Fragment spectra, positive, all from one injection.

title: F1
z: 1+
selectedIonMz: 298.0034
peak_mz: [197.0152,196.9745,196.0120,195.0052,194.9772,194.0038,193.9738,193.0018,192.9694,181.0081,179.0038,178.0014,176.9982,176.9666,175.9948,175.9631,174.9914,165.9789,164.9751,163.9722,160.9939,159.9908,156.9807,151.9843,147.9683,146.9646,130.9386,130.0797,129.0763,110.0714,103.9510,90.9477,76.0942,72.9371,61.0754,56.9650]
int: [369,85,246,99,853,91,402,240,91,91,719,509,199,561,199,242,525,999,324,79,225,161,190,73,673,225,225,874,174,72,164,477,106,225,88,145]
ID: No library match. No formula scored well. Observed at 2.7 min. Energy setting: 40.

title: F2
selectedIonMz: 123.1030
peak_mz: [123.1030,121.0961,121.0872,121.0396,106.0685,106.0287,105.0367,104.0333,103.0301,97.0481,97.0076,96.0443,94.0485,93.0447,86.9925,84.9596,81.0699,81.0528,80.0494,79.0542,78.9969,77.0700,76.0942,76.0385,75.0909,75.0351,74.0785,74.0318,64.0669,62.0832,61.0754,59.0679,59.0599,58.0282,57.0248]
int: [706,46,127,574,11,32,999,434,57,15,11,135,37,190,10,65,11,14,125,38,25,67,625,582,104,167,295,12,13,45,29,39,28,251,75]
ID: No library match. No formula scored well. Low-mass fragments fit 80.0494 C5H6N+. The spectrum may be mixed. Observed at 2.7 min. Energy setting: 40.

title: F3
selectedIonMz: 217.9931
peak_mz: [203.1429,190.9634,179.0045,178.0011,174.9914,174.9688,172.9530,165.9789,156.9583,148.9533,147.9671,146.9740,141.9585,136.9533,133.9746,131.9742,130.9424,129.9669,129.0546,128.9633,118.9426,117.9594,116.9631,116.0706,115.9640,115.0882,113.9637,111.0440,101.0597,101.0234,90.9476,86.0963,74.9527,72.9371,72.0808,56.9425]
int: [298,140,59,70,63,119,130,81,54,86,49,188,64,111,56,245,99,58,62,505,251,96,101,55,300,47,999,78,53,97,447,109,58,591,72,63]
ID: Reads as inorganic or metal-containing ion. Observed at 2.7 min. Energy setting: 40.

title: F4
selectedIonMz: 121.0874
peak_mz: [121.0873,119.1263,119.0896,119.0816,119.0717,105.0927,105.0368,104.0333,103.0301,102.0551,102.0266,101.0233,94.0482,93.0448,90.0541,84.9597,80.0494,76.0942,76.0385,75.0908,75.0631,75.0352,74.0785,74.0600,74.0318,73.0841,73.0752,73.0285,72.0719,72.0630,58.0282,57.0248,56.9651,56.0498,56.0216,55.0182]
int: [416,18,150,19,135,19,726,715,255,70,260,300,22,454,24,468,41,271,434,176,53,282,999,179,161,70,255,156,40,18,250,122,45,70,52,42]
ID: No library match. No formula scored well. Low-mass fragments fit 56.0498 C3H6N+. The spectrum may be mixed. Observed at 2.7 min. Energy setting: 40.

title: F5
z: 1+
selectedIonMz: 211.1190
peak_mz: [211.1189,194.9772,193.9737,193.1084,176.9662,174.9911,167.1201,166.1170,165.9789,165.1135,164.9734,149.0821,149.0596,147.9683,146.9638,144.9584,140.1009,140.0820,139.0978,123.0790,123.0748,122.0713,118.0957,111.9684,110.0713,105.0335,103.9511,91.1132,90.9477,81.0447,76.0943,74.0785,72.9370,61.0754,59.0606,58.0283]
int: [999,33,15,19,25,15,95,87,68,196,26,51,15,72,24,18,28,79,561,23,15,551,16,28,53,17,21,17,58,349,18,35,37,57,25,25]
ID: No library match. No formula scored well. Precursor loses CH2O2 to 165.1135. Low-mass fragments fit 165.1135 C8H13N4+, 149.0821 C7H9N4+, 140.0820 C6H10N3O+, 139.0978 C6H11N4+, 122.0713 C6H8N3+, 110.0713 C5H8N3+, 81.0447 C4H5N2+. Observed at 2.7 min. Energy setting: 40.

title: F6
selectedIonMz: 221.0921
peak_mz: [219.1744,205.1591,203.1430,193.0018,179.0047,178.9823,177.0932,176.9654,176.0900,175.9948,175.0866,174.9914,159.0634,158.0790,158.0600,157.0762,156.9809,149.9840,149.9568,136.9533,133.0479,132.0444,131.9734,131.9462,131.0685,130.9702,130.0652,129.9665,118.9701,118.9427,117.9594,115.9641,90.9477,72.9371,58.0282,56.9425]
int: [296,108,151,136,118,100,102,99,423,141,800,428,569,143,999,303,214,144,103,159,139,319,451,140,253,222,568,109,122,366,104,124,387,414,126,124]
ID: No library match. No formula scored well. Precursor loses CH2O2 to 175.0866, CH2O2 + H2O to 157.0762. Low-mass fragments fit 157.0762 C10H9N2+, 130.0652 C9H8N+. Commonly read as 130.0652 (indole methylene), though other structures fit. Observed at 2.7 min. Energy setting: 40.

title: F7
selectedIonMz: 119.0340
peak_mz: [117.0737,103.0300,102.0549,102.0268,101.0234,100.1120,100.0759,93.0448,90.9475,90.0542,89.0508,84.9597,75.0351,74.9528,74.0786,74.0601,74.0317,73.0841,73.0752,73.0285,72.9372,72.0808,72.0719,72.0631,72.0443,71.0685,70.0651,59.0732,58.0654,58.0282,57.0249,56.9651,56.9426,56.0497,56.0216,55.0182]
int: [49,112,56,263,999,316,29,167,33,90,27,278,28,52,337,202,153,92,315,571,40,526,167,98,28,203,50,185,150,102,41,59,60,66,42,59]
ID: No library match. No formula scored well. Precursor loses H2O to 101.0234, CH2O2 to 73.0285. Low-mass fragments fit 101.0234 C4H5O3+, 73.0285 C3H5O2+, 56.0497 C3H6N+, 55.0182 C3H3O+. The spectrum may be mixed. Observed at 2.7 min. Energy setting: 40.

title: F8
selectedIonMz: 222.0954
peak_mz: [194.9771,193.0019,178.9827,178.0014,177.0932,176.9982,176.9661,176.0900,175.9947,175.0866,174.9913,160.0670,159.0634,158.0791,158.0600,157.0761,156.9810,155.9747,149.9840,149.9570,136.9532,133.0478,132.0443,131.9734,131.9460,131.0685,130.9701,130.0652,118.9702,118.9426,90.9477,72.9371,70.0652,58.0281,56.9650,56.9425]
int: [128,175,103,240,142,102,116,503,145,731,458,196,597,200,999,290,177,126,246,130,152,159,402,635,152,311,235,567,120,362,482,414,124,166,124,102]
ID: Tentative composition C11H13N2O3+. The selected precursor is its M+1 isotope peak. The spectrum may be mixed. Observed at 2.7 min. Energy setting: 40.

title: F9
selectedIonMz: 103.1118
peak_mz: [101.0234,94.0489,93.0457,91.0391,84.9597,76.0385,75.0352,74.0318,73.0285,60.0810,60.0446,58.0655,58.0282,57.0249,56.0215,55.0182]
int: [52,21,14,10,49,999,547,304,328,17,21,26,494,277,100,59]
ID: Tentative composition C6H15O+. This scan alone may not settle the call. Some main peaks are unassigned, so the spectrum may be mixed. The spectrum may be mixed. Observed at 2.7 min. Energy setting: 40.

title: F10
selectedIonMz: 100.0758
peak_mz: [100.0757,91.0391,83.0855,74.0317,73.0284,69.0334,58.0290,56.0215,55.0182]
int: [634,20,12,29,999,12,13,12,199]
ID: The ion is C5H10NO+. Some main peaks are unassigned, so the spectrum may be mixed. Observed at 2.7 min. Energy setting: 40.

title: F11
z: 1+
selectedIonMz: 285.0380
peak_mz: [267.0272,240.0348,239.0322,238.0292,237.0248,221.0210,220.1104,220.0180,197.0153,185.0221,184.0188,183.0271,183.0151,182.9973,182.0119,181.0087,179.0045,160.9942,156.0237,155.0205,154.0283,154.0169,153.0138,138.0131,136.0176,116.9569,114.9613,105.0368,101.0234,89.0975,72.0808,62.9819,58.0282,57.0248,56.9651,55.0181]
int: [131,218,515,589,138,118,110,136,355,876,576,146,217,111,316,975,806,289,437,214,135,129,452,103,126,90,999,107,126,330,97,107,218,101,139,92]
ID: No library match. No formula scored well. Precursor loses H2O to 267.0272, CH2O2 to 239.0322, CH2O2 + H2O to 221.0210. Low-mass fragments fit 101.0234 C4H5O3+, 72.0808 C4H10N+, 55.0181 C3H3O+. Observed at 2.7 min. Energy setting: 40.

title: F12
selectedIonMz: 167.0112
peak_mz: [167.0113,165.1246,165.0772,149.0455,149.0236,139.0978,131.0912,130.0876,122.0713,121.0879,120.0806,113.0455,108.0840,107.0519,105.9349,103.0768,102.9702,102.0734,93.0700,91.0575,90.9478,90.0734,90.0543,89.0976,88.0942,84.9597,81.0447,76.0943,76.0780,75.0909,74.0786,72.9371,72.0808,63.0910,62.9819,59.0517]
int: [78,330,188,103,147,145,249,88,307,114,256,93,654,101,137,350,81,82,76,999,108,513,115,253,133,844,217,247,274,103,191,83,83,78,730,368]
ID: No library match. No formula scored well. Observed at 2.7 min. Energy setting: 40.

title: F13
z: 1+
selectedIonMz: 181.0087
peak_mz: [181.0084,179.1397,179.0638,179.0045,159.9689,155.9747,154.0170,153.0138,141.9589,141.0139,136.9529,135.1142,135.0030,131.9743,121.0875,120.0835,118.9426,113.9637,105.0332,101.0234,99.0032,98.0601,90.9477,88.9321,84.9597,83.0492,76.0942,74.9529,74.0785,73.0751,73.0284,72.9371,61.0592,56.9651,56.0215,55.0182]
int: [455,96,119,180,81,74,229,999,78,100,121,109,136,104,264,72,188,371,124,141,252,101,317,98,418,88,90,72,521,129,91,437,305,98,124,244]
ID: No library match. No formula scored well. Precursor loses CO to 153.0138, CH2O2 to 135.0030. Low-mass fragments fit 73.0284 C3H5O2+, 55.0182 C3H3O+. Observed at 2.7 min. Energy setting: 40.

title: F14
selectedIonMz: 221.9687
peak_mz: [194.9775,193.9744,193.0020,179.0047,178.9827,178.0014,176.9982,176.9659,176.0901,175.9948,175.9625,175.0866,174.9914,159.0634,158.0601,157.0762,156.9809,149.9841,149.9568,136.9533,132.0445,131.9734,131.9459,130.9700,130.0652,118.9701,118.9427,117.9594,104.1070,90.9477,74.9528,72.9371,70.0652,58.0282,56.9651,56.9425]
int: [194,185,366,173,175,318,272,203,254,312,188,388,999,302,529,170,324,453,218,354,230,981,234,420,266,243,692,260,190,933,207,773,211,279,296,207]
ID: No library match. No formula scored well. Precursor loses CO to 193.9744, CH2O2 to 175.9625. Observed at 2.7 min. Energy setting: 40.

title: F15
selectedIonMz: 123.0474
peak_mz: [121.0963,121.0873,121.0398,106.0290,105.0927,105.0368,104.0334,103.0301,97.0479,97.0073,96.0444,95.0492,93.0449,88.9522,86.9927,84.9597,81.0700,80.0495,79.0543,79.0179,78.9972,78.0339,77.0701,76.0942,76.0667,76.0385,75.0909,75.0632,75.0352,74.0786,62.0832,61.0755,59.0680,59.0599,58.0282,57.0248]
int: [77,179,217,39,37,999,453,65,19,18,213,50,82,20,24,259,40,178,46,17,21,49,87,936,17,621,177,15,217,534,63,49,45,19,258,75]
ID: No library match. No formula scored well. Precursor loses H2O to 105.0368. The spectrum may be mixed. Observed at 2.7 min. Energy setting: 40.

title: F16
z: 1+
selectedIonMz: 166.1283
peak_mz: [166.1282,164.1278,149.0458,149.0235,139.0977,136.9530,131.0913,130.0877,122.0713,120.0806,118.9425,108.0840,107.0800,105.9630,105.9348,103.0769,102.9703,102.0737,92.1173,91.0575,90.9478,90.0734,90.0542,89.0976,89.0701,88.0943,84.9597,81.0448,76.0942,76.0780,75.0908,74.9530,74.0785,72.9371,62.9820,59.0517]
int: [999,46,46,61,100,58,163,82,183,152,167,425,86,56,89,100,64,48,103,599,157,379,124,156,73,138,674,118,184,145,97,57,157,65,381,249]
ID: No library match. No formula scored well. Precursor loses H2O + NH3 to 131.0913. Observed at 2.7 min. Energy setting: 40.

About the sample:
Source: Caenorhabditis elegans
Sample: method: positive mode; extract: Unfractionated; treatment: heat shock
Dataset: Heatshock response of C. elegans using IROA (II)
